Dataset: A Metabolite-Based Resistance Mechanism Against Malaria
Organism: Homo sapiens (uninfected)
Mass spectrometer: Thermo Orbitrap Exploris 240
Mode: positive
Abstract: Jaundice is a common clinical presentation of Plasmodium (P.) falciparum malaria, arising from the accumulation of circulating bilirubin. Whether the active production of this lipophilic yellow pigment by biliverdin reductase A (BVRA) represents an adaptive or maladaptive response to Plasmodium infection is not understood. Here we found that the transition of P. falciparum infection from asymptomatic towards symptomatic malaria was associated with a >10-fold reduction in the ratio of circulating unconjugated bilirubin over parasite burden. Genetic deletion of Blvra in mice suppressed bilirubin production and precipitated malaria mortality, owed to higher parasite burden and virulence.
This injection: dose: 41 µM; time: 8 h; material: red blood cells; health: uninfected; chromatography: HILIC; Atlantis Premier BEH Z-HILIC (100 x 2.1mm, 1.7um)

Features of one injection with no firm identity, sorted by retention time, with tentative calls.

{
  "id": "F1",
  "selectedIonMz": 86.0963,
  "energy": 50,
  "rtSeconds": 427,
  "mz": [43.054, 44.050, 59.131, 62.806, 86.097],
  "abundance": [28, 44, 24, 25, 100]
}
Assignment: C5H12N+; most likely C5H11N as [M+H]+. No structure assigned. A better scan would help confirm this. Confidence 0.78.
Structure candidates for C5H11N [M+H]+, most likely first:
Piperidine, C1CCNCC1 33%
Cyclopentylamine, NC1CCCC1 3%
something else 64%
Peak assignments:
m/z 43.054 C3H7+ loss of C2H5N
m/z 44.050 C2H6N+ loss of C3H6
m/z 86.097 precursor

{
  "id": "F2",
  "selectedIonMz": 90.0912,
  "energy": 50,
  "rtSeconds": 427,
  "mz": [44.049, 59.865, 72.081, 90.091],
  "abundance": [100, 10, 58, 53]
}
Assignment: C4H12NO+; most likely C4H11NO as [M+H]+. No structure assigned. Likely class: Organonitrogen compounds. Confidence 0.99. The spectrum may be mixed.
Structure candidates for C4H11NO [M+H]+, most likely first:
2-(ethylamino)ethanol, CCNCCO 27%
Dimethylethanolamine, CN(C)CCO 25%
3-(methylamino)propan-1-ol, CNCCCO 5%
something else 43%
Peak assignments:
m/z 44.049 C2H6N+ loss of C2H6O
m/z 72.081 C4H10N+ loss of H2O
m/z 90.091 precursor

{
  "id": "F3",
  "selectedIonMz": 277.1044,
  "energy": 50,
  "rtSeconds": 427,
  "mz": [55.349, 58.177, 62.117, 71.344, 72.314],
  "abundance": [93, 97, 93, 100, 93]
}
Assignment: Ion formula C10H22KO6+; adduct and structure open. This ion alone may not settle the call. Some main peaks are unassigned, so the spectrum may be mixed.

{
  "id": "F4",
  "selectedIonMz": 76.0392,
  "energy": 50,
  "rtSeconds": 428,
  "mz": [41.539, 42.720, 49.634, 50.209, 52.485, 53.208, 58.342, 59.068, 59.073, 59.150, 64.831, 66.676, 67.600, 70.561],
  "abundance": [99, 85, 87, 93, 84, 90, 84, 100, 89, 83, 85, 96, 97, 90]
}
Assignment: Best ion formula, uncertain: C2H6NO2+. Some main peaks are unassigned, so the spectrum may be mixed.

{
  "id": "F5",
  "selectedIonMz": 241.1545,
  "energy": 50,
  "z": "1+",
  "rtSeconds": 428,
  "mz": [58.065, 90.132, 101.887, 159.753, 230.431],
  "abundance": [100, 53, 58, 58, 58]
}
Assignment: Ion formula C12H21N2O3+; adduct and structure open. A better scan would help confirm this. Some main peaks are unassigned, so the spectrum may be mixed.

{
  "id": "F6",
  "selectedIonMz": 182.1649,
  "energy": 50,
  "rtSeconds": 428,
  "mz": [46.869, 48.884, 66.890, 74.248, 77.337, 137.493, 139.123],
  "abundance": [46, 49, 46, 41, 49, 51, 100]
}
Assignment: Ion formula C10H20N3+; adduct and structure open. A better scan would help confirm this. Some main peaks are unassigned, so the spectrum may be mixed. The spectrum may be mixed.

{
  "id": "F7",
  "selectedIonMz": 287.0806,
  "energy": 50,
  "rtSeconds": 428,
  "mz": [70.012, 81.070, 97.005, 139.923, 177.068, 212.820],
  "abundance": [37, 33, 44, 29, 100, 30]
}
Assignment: Likely CCC1(COP(C)(=O)OC)COP(C)(=O)OC1 (C9H20O6P2, [M+H]+). Confidence 0.70. The spectrum may be mixed.
Structure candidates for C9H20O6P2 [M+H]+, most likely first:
CCC1(COP(C)(=O)OC)COP(C)(=O)OC1 70%
something else 30%
Peak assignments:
m/z 81.070 C6H9+
m/z 97.005 CH6O3P+ loss of C8H15O3P
m/z 177.068 C7H14O3P+ (*CC1(CC)COP(C)(=O)OC1)

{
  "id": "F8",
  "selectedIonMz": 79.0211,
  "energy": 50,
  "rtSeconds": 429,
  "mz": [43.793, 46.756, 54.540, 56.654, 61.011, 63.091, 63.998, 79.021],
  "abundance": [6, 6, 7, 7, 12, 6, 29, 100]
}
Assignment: [M+H]+ of C2H6OS; a weak lead is Dimethyl sulfoxide, C[S+](C)[O-] or something close to it. Confidence 0.53.
Structure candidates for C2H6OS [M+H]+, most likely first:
Dimethyl sulfoxide, C[S+](C)[O-] 43%
2-Mercaptoethanol, OCCS 10%
1-sulfanylethanol, CC(O)S 6%
something else 41%
Peak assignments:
m/z 61.011 C2H5S+ loss of H2O
m/z 79.021 precursor

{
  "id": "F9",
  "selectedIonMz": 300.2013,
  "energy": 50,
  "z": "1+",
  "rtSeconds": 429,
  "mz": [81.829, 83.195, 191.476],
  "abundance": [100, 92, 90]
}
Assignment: Best ion formula, uncertain: C12H30NO7+. This ion alone may not settle the call. Some main peaks are unassigned, so the spectrum may be mixed.

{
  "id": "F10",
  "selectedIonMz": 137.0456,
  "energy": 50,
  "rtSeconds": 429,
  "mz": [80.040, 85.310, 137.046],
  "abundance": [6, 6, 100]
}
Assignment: Ion formula C5H5N4O+; adduct and structure open. A better scan would help confirm this.

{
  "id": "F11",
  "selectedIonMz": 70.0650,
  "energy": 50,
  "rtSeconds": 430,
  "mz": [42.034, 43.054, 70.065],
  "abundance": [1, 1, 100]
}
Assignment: C4H8N+; most likely C4H7N as [M+H]+. No structure assigned. Confidence 0.85.
Structure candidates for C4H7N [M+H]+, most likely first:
Butyronitrile, CCCC#N 17%
2-methylcyclopropan-1-imine, CC1CC1=N 5%
Isobutyronitrile, CC(C)C#N 4%
something else 74%
Peak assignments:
m/z 42.034 C2H4N+ loss of C2H4
m/z 43.054 C3H7+ loss of HCN
m/z 70.065 precursor

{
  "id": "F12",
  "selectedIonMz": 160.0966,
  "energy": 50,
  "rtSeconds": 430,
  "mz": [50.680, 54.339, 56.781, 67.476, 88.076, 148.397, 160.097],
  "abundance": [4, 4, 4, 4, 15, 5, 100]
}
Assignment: Ion formula C7H14NO3+; adduct and structure open. A better scan would help confirm this.

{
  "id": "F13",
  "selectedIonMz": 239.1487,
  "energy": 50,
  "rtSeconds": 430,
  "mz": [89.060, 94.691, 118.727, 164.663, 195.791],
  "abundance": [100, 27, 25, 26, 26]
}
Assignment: Ion formula C10H23O6+; adduct and structure open. A better scan would help confirm this. Some main peaks are unassigned, so the spectrum may be mixed.

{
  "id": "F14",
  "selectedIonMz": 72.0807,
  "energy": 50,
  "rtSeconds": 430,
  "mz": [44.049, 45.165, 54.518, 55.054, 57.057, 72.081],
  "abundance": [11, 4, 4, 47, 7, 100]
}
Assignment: C4H10N+; most likely C4H9N as [M+H]+. No structure assigned. Confidence 0.92.
Structure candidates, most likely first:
Pyrrolidine, C1CCNC1 as [M+H]+ 21%
1-amino-2-methylpropan-2-ol, CC(C)(O)CN as [M+H-H2O]+ 5%
something else 74%
Peak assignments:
m/z 44.049 C2H6N+ loss of C2H4
m/z 55.054 C4H7+ loss of NH3
m/z 72.081 precursor

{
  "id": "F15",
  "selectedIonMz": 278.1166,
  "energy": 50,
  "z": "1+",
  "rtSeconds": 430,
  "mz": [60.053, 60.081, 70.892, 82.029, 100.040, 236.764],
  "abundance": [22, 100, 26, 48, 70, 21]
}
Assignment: Best ion formula, uncertain: C10H20N3O4S+. Confidence 0.77.
Peak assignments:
m/z 60.081 C3H10N+
m/z 82.029 C4H4NO+ loss of C6H16N2O3S
m/z 100.040 C4H6NO2+ loss of C6H14N2O2S

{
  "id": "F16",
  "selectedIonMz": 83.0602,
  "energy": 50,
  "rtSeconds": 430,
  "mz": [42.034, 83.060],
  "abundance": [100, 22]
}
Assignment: Ion formula C4H7N2+; adduct and structure open. A better scan would help confirm this. Confidence 0.98.
Peak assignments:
m/z 42.034 C2H4N+ loss of C2H3N
m/z 83.060 precursor

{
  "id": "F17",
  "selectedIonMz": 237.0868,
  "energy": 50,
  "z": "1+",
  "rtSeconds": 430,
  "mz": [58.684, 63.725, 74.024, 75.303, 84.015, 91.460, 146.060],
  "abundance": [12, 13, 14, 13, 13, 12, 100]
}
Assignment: Best ion formula, uncertain: C11H13N2O4+. Confidence 0.83.
Structure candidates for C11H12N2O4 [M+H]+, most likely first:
Formylkynurenine, NC(CC(=O)c1ccccc1NC=O)C(=O)O 37%
2-amino-3-[(3S)-3-hydroperoxyindol-3-yl]propanoic acid, NC(CC1(OO)C=Nc2ccccc21)C(=O)O 4%
something else 59%
Peak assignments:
m/z 74.024 C2H4NO2+ loss of C9H9NO2
m/z 146.060 C9H8NO+ loss of C2H5NO3

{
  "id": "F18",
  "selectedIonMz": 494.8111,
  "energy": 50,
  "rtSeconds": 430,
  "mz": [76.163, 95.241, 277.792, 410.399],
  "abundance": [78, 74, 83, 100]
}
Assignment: Reads as inorganic or metal-containing ion. A better scan would help confirm this. Confidence 0.78.

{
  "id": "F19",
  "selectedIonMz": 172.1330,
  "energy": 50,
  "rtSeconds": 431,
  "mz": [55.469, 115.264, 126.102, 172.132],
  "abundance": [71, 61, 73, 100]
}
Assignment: Ion formula C9H18NO2+; adduct and structure open. A better scan would help confirm this. Some main peaks are unassigned, so the spectrum may be mixed.

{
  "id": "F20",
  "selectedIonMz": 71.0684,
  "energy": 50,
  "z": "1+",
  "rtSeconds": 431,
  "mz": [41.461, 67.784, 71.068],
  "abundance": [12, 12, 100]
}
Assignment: Ion formula C4H8N+; adduct and structure open. The selected precursor is its M+1 isotope peak.

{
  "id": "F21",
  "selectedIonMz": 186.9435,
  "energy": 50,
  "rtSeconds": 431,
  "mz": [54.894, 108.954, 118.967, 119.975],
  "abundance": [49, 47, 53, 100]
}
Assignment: Reads as inorganic or metal-containing ion. Confidence 0.65. The spectrum may be mixed.

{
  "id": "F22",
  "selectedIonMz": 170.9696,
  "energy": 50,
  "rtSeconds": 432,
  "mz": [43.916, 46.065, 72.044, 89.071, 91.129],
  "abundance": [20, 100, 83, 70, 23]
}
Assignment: No confident match or formula. The spectrum may be mixed.

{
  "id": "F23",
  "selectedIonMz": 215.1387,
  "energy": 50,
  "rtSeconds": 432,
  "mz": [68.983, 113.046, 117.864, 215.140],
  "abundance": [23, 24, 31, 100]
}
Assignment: Ion formula C10H19N2O3+; adduct and structure open. A better scan would help confirm this.

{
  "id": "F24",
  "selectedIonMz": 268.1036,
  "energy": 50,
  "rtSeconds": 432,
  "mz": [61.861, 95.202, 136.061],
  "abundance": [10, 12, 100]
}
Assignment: Ion formula C10H14N5O4+; adduct and structure open. A better scan would help confirm this. Confidence 0.95.
Structure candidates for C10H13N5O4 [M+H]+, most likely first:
2-(hydroxymethyl)-5-(2-imino-1H-purin-9-yl)oxolane-3,4-diol, N=c1nc2c(c[nH]1)ncn2C1OC(CO)C(O)C1O 17%
Adenosine, Nc1ncnc2c1ncn2C1OC(CO)C(O)C1O 5%
2-(6-aminopurin-9-yl)oxane-3,4,5-triol, Nc1ncnc2c1ncn2C1OCC(O)C(O)C1O 5%
something else 73%
Peak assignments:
m/z 136.061 C5H6N5+ loss of C5H8O4

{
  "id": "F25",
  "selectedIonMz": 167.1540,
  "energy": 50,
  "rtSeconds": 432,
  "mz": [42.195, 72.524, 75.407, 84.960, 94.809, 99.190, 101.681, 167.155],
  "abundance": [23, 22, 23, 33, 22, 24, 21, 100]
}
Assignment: Ion formula C10H19N2+; adduct and structure open. This ion alone may not settle the call. Some main peaks are unassigned, so the spectrum may be mixed.

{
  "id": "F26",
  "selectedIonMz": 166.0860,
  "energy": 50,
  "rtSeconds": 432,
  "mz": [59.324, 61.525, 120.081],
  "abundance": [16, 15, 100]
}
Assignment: C9H12NO2+; most likely C9H11NO2 as [M+H]+. No structure assigned. A better scan would help confirm this. Confidence 0.79.
Structure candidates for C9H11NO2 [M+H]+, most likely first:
Phenylalanine, NC(Cc1ccccc1)C(=O)O 13%
something else 87%
Peak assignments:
m/z 120.081 C8H10N+ loss of CH2O2

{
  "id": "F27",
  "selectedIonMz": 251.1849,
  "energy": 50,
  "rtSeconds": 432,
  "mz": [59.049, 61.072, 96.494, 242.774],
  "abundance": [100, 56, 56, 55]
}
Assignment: Best ion formula, uncertain: C12H27O5+. Some main peaks are unassigned, so the spectrum may be mixed. The spectrum may be mixed.

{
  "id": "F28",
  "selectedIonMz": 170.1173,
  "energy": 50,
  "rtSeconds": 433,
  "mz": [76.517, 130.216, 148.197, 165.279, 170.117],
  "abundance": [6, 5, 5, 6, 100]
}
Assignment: Ion formula C9H16NO2+; adduct and structure open. A better scan would help confirm this.

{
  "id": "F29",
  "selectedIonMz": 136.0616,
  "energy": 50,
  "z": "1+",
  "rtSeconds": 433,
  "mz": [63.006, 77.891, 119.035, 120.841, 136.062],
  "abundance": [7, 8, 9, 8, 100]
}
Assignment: Ion formula C5H6N5+; adduct and structure open.
